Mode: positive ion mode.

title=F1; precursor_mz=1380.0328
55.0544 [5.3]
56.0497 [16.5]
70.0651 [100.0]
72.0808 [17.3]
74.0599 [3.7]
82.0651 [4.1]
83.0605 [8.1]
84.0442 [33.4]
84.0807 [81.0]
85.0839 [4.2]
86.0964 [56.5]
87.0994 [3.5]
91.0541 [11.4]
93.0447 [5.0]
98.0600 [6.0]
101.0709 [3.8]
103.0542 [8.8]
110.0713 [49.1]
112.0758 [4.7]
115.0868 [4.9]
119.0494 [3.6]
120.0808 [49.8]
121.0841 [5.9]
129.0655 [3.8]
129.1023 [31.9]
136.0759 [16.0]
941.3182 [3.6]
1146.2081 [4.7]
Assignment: Low-mass fragments fit 136.0759 C8H10NO+, 129.1023 C6H13N2O+, 120.0808 C8H10N+, 110.0713 C5H8N3+, 103.0542 C8H7+, 98.0600 C5H8NO+, 91.0541 C7H7+, 86.0964 C5H12N+, 84.0807 C5H10N+, 84.0442 C4H6NO+, 83.0605 C4H7N2+, 72.0808 C4H10N+, 70.0651 C4H8N+, 56.0497 C3H6N+, 55.0544 C4H7+. Often a marker: 136.0759 (tyrosine immonium), 120.0808 (phenylalanine immonium), 110.0713 (histidine immonium); isomers are possible. Eluted at 328 s.

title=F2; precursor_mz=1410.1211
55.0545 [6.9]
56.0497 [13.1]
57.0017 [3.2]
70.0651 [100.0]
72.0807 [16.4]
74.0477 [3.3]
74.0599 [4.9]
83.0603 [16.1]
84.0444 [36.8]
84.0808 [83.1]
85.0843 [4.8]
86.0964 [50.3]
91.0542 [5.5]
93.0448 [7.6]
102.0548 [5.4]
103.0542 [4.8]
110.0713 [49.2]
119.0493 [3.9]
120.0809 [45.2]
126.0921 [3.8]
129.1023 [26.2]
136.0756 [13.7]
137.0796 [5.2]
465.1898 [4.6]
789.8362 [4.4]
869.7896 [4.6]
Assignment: Low-mass fragments fit 136.0756 C8H10NO+, 129.1023 C6H13N2O+, 120.0809 C8H10N+, 110.0713 C5H8N3+, 102.0548 C4H8NO2+, 93.0448 C5H5N2+, 91.0542 C7H7+, 86.0964 C5H12N+, 84.0808 C5H10N+, 84.0444 C4H6NO+, 83.0603 C4H7N2+, 72.0807 C4H10N+, 70.0651 C4H8N+, 56.0497 C3H6N+, 55.0545 C4H7+. Often a marker: 120.0809 (phenylalanine immonium), 110.0713 (histidine immonium), 86.0964 (leucine or isoleucine immonium); isomers are possible. Eluted at 329 s.

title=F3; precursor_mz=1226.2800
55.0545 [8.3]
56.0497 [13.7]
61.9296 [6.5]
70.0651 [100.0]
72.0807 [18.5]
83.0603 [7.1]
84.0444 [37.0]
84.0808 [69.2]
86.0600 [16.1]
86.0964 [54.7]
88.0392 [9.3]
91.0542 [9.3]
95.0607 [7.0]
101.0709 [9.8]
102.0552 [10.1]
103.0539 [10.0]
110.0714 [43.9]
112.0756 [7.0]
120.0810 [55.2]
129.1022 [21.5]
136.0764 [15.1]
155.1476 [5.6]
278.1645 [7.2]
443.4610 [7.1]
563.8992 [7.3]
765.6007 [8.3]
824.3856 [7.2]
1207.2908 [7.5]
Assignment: Low-mass fragments fit 129.1022 C6H13N2O+, 120.0810 C8H10N+, 112.0756 C6H10NO+, 110.0714 C5H8N3+, 103.0539 C8H7+, 102.0552 C4H8NO2+, 101.0709 C4H9N2O+, 95.0607 C5H7N2+, 91.0542 C7H7+, 88.0392 C3H6NO2+, 86.0964 C5H12N+, 86.0600 C4H8NO+, 84.0808 C5H10N+, 84.0444 C4H6NO+, 83.0603 C4H7N2+, 72.0807 C4H10N+, 70.0651 C4H8N+, 56.0497 C3H6N+, 55.0545 C4H7+. Often a marker: 120.0810 (phenylalanine immonium), 110.0714 (histidine immonium), 86.0964 (leucine or isoleucine immonium); isomers are possible. Eluted at 330 s.

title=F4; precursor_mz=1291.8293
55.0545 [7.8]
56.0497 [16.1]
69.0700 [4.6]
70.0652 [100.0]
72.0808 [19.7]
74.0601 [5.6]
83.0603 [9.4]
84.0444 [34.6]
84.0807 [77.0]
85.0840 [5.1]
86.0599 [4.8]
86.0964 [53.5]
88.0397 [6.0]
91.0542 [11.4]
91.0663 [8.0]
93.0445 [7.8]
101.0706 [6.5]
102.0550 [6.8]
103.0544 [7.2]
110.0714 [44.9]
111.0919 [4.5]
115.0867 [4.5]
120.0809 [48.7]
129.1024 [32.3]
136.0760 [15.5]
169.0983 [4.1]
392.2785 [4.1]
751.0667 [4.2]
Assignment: Low-mass fragments fit 136.0760 C8H10NO+, 129.1024 C6H13N2O+, 120.0809 C8H10N+, 110.0714 C5H8N3+, 103.0544 C8H7+, 102.0550 C4H8NO2+, 101.0706 C4H9N2O+, 93.0445 C5H5N2+, 91.0542 C7H7+, 88.0397 C3H6NO2+, 86.0964 C5H12N+, 84.0807 C5H10N+, 84.0444 C4H6NO+, 83.0603 C4H7N2+, 74.0601 C3H8NO+, 72.0808 C4H10N+, 70.0652 C4H8N+, 56.0497 C3H6N+, 55.0545 C4H7+. Often a marker: 136.0760 (tyrosine immonium), 120.0809 (phenylalanine immonium), 110.0714 (histidine immonium); isomers are possible. Eluted at 334 s.

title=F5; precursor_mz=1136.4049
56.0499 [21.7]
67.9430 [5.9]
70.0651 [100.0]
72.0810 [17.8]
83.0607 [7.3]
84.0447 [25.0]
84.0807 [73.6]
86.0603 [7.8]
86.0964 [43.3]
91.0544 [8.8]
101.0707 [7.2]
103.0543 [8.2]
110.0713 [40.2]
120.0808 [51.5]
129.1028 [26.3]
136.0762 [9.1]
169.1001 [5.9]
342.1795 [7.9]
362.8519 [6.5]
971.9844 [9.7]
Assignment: Low-mass fragments fit 136.0762 C8H10NO+, 120.0808 C8H10N+, 110.0713 C5H8N3+, 103.0543 C8H7+, 101.0707 C4H9N2O+, 91.0544 C7H7+, 86.0964 C5H12N+, 86.0603 C4H8NO+, 84.0807 C5H10N+, 84.0447 C4H6NO+, 83.0607 C4H7N2+, 72.0810 C4H10N+, 70.0651 C4H8N+, 56.0499 C3H6N+. Often a marker: 120.0808 (phenylalanine immonium), 110.0713 (histidine immonium), 86.0964 (leucine or isoleucine immonium); isomers are possible. Eluted at 341 s.

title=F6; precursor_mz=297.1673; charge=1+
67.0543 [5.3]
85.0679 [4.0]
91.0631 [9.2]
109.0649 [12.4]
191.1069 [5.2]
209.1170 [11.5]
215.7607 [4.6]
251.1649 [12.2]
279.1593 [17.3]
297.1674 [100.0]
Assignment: Ion formula C14H26NaO5+; adduct and structure open. Another ion of the same compound would help confirm this. Eluted at 342 s.

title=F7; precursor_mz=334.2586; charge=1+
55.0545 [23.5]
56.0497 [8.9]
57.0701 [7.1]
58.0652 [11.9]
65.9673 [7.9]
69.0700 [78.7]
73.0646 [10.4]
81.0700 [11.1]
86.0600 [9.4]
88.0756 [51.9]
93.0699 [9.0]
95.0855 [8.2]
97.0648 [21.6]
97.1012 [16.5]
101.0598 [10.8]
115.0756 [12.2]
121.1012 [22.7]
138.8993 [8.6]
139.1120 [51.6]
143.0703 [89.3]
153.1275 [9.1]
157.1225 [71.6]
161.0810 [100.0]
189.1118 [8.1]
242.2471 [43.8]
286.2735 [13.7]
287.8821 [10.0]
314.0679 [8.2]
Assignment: Best ion formula, uncertain: C17H36NO5+. Confidence 0.87. Eluted at 355 s.
Assigned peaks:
m/z 55.0545 C4H7+
m/z 56.0497 C3H6N+
m/z 57.0701 C4H9+
m/z 58.0652 C3H8N+
m/z 69.0700 C5H9+
m/z 73.0646 C4H9O+
m/z 81.0700 C6H9+
m/z 86.0600 C4H8NO+
m/z 88.0756 C4H10NO+
m/z 93.0699 C7H9+
m/z 95.0855 C7H11+
m/z 97.0648 C6H9O+
m/z 97.1012 C7H13+
m/z 101.0598 C5H9O2+
m/z 115.0756 C6H11O2+
m/z 121.1012 C9H13+
m/z 139.1120 C9H15O+
m/z 143.0703 C7H11O3+
m/z 153.1275 C10H17O+
m/z 157.1225 C9H17O2+
m/z 161.0810 C7H13O4+
m/z 189.1118 C9H17O4+
m/z 242.2471 C15H32NO+ (loss of C2H4O4)

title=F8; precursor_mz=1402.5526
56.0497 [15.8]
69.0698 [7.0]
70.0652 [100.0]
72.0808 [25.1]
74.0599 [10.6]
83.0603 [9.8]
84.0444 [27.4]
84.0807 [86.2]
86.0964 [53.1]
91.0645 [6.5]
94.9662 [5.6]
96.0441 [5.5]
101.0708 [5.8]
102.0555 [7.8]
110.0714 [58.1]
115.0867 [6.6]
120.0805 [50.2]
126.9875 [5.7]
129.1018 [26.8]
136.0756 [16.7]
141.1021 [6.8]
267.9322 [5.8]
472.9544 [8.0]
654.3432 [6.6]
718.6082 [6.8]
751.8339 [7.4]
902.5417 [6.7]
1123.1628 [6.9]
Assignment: Low-mass fragments fit 141.1021 C7H13N2O+, 136.0756 C8H10NO+, 129.1018 C6H13N2O+, 120.0805 C8H10N+, 115.0867 C5H11N2O+, 110.0714 C5H8N3+, 102.0555 C4H8NO2+, 101.0708 C4H9N2O+, 96.0441 C5H6NO+, 86.0964 C5H12N+, 84.0807 C5H10N+, 84.0444 C4H6NO+, 83.0603 C4H7N2+, 74.0599 C3H8NO+, 72.0808 C4H10N+, 70.0652 C4H8N+, 69.0698 C5H9+, 56.0497 C3H6N+. Often a marker: 136.0756 (tyrosine immonium), 120.0805 (phenylalanine immonium), 110.0714 (histidine immonium); isomers are possible. Eluted at 364 s.

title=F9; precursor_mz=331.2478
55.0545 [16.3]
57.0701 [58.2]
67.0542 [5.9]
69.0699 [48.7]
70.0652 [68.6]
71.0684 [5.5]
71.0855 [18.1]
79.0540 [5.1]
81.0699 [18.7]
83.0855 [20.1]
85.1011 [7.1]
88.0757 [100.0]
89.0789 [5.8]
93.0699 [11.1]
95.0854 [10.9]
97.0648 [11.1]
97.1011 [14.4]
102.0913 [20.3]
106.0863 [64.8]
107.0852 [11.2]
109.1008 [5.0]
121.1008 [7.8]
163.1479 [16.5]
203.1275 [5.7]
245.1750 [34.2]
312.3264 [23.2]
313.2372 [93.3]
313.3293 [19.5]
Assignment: Precursor loses H2O to 313.2372. Low-mass fragments fit 121.1008 C9H13+, 107.0852 C8H11+, 106.0863 C4H12NO2+, 102.0913 C5H12NO+, 97.1011 C7H13+, 97.0648 C6H9O+, 95.0854 C7H11+, 93.0699 C7H9+, 88.0757 C4H10NO+, 85.1011 C6H13+, 83.0855 C6H11+, 81.0699 C6H9+, 79.0540 C6H7+, 71.0855 C5H11+, 70.0652 C4H8N+, 69.0699 C5H9+, 67.0542 C5H7+, 57.0701 C4H9+, 55.0545 C4H7+. Often a marker: 70.0652 (proline immonium); isomers are possible. Eluted at 408 s.

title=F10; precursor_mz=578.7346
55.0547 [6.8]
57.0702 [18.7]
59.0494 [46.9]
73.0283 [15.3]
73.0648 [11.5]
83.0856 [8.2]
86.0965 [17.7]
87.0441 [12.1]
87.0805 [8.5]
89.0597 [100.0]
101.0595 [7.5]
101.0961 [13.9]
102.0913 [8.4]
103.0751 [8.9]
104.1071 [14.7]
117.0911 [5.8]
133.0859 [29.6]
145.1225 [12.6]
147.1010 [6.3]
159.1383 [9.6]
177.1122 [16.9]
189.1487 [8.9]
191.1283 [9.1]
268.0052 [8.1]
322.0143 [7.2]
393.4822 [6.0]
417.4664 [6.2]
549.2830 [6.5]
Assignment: Low-mass fragments fit 159.1383 C9H19O2+, 145.1225 C8H17O2+, 133.0859 C6H13O3+, 117.0911 C6H13O2+, 104.1071 C5H14NO+, 103.0751 C5H11O2+, 102.0913 C5H12NO+, 101.0961 C6H13O+, 101.0595 C5H9O2+, 89.0597 C4H9O2+, 87.0805 C5H11O+, 87.0441 C4H7O2+, 86.0965 C5H12N+, 83.0856 C6H11+, 73.0648 C4H9O+, 73.0283 C3H5O2+, 59.0494 C3H7O+, 57.0702 C4H9+, 55.0547 C4H7+. Often a marker: 133.0859 (polyethylene glycol unit), 89.0597 (polyethylene glycol unit), 86.0965 (leucine or isoleucine immonium); isomers are possible. Eluted at 456 s.

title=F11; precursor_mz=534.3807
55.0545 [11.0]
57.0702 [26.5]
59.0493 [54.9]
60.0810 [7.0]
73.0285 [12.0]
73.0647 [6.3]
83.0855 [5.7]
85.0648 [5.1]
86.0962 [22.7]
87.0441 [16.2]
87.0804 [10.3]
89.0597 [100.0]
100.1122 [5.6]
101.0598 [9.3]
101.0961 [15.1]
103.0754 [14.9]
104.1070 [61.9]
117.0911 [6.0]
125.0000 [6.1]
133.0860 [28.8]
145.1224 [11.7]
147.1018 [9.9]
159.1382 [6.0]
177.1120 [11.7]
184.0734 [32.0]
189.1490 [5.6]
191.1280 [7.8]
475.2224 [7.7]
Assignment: Low-mass fragments fit 159.1382 C9H19O2+, 147.1018 C7H15O3+, 145.1224 C8H17O2+, 133.0860 C6H13O3+, 117.0911 C6H13O2+, 104.1070 C5H14NO+, 103.0754 C5H11O2+, 101.0961 C6H13O+, 101.0598 C5H9O2+, 100.1122 C6H14N+, 89.0597 C4H9O2+, 87.0804 C5H11O+, 87.0441 C4H7O2+, 86.0962 C5H12N+, 85.0648 C5H9O+, 83.0855 C6H11+, 73.0647 C4H9O+, 73.0285 C3H5O2+, 60.0810 C3H10N+, 59.0493 C3H7O+, 57.0702 C4H9+, 55.0545 C4H7+. Often a marker: 133.0860 (polyethylene glycol unit), 104.1070 (choline), 89.0597 (polyethylene glycol unit); isomers are possible. Eluted at 459 s.

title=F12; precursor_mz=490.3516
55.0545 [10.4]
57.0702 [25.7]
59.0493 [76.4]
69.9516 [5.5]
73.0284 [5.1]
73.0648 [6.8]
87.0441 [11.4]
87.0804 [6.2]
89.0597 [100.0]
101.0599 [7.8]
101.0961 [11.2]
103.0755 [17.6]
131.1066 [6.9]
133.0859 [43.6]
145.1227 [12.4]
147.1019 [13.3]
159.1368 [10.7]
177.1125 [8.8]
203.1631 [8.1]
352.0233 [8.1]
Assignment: Low-mass fragments fit 147.1019 C7H15O3+, 145.1227 C8H17O2+, 133.0859 C6H13O3+, 131.1066 C7H15O2+, 103.0755 C5H11O2+, 101.0961 C6H13O+, 101.0599 C5H9O2+, 89.0597 C4H9O2+, 87.0804 C5H11O+, 87.0441 C4H7O2+, 73.0648 C4H9O+, 73.0284 C3H5O2+, 59.0493 C3H7O+, 57.0702 C4H9+, 55.0545 C4H7+. Often a marker: 133.0859 (polyethylene glycol unit), 89.0597 (polyethylene glycol unit); isomers are possible. Eluted at 465 s.

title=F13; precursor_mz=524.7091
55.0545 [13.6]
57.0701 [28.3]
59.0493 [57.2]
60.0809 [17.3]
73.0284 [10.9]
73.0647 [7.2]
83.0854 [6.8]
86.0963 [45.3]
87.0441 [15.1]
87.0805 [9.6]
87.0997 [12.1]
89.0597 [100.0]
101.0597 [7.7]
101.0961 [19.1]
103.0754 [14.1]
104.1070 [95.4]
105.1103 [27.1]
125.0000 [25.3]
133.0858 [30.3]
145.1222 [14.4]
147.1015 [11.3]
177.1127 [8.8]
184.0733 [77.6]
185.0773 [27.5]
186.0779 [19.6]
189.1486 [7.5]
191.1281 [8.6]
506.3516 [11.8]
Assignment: Low-mass fragments fit 147.1015 C7H15O3+, 145.1222 C8H17O2+, 133.0858 C6H13O3+, 104.1070 C5H14NO+, 103.0754 C5H11O2+, 101.0961 C6H13O+, 101.0597 C5H9O2+, 89.0597 C4H9O2+, 87.0805 C5H11O+, 87.0441 C4H7O2+, 86.0963 C5H12N+, 83.0854 C6H11+, 73.0647 C4H9O+, 73.0284 C3H5O2+, 60.0809 C3H10N+, 59.0493 C3H7O+, 57.0701 C4H9+, 55.0545 C4H7+. Often a marker: 133.0858 (polyethylene glycol unit), 104.1070 (choline), 89.0597 (polyethylene glycol unit); isomers are possible. Eluted at 470 s.

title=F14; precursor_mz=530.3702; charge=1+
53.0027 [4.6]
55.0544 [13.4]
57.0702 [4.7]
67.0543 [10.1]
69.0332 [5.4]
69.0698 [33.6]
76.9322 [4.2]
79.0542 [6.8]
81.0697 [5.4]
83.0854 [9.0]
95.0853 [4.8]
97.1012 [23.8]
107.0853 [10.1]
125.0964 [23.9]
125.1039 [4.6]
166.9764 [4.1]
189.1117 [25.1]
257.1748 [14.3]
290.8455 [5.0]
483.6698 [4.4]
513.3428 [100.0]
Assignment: Precursor loses NH3 to 513.3428. Low-mass fragments fit 125.0964 C8H13O+, 107.0853 C8H11+, 97.1012 C7H13+, 83.0854 C6H11+, 81.0697 C6H9+, 79.0542 C6H7+, 69.0698 C5H9+, 69.0332 C4H5O+, 67.0543 C5H7+, 55.0544 C4H7+. Tentative formulas, best first: C28H52NO8+ (88% of fragment height). Eluted at 511 s.

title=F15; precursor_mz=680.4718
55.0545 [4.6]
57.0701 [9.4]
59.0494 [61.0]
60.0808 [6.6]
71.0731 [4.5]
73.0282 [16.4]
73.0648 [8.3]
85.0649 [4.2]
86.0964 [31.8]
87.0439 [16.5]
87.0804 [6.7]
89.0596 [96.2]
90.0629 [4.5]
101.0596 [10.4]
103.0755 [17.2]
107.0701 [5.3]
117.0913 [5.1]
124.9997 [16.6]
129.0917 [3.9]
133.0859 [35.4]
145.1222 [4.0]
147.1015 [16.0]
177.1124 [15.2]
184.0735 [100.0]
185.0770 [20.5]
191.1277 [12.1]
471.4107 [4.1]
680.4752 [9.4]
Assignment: Low-mass fragments fit 147.1015 C7H15O3+, 133.0859 C6H13O3+, 117.0913 C6H13O2+, 107.0701 C4H11O3+, 103.0755 C5H11O2+, 101.0596 C5H9O2+, 89.0596 C4H9O2+, 87.0804 C5H11O+, 87.0439 C4H7O2+, 86.0964 C5H12N+, 73.0648 C4H9O+, 73.0282 C3H5O2+, 60.0808 C3H10N+, 59.0494 C3H7O+, 57.0701 C4H9+. Often a marker: 133.0859 (polyethylene glycol unit), 89.0596 (polyethylene glycol unit); isomers are possible. Eluted at 531 s.

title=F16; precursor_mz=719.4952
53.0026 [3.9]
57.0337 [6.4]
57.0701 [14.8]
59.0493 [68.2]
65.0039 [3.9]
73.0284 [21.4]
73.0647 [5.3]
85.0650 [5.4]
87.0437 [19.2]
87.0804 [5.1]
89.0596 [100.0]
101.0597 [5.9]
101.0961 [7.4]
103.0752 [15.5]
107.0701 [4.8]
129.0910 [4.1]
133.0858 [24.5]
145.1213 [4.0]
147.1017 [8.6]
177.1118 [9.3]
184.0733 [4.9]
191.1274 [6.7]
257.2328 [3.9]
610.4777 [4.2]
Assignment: Best ion formula, uncertain: C37H72N2O9P+. Another ion of the same compound would help confirm this. Confidence 0.63. Eluted at 533 s.
Assigned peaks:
m/z 57.0337 C3H5O+
m/z 57.0701 C4H9+
m/z 59.0493 C3H7O+
m/z 73.0284 C3H5O2+
m/z 73.0647 C4H9O+
m/z 85.0650 C5H9O+
m/z 87.0437 C4H7O2+
m/z 87.0804 C5H11O+
m/z 101.0597 C5H9O2+
m/z 101.0961 C6H13O+
m/z 103.0752 C5H11O2+
m/z 107.0701 C4H11O3+
m/z 129.0910 C7H13O2+
m/z 147.1017 C7H15O3+
m/z 184.0733 C5H15NO4P+
m/z 191.1274 C9H19O4+

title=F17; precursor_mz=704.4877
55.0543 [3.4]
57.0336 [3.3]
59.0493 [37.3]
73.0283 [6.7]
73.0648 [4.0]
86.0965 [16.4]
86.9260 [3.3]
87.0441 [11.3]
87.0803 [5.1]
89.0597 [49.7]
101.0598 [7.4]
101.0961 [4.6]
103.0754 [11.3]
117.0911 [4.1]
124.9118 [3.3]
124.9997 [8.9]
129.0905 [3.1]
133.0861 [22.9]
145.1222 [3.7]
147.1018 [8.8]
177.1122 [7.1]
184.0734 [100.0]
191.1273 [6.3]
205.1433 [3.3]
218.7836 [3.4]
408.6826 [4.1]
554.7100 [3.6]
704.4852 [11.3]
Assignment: Low-mass fragments fit 147.1018 C7H15O3+, 133.0861 C6H13O3+, 103.0754 C5H11O2+, 101.0598 C5H9O2+, 89.0597 C4H9O2+, 87.0803 C5H11O+, 87.0441 C4H7O2+, 86.0965 C5H12N+, 73.0283 C3H5O2+, 59.0493 C3H7O+. Often a marker: 133.0861 (polyethylene glycol unit), 89.0597 (polyethylene glycol unit); isomers are possible. Tentative formulas, best first: C37H71NO9P+ (94% of fragment height). Eluted at 540 s.

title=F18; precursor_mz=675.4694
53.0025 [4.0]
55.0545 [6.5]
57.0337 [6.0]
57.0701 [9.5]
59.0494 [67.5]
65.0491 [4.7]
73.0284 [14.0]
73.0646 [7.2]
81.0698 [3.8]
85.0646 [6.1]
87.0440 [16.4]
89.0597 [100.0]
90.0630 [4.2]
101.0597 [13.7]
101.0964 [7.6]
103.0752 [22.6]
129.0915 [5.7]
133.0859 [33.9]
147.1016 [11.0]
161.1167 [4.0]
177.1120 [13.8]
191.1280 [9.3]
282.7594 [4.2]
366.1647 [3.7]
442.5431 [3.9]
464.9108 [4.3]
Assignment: Low-mass fragments fit 147.1016 C7H15O3+, 133.0859 C6H13O3+, 129.0915 C7H13O2+, 103.0752 C5H11O2+, 101.0964 C6H13O+, 101.0597 C5H9O2+, 89.0597 C4H9O2+, 87.0440 C4H7O2+, 85.0646 C5H9O+, 73.0646 C4H9O+, 73.0284 C3H5O2+, 59.0494 C3H7O+, 57.0701 C4H9+, 57.0337 C3H5O+, 55.0545 C4H7+. Often a marker: 133.0859 (polyethylene glycol unit), 89.0597 (polyethylene glycol unit); isomers are possible. Tentative formulas, best first: C36H67O11+ (92% of fragment height). Eluted at 540 s.

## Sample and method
Sample origin: Mus musculus
MS platform: Q Exactive
Study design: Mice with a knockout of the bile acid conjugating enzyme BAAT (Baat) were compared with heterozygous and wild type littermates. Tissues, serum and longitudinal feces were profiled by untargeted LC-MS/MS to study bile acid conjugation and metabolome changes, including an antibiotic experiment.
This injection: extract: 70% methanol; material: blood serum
Study: BAAT knockout mouse metabolome
Accession: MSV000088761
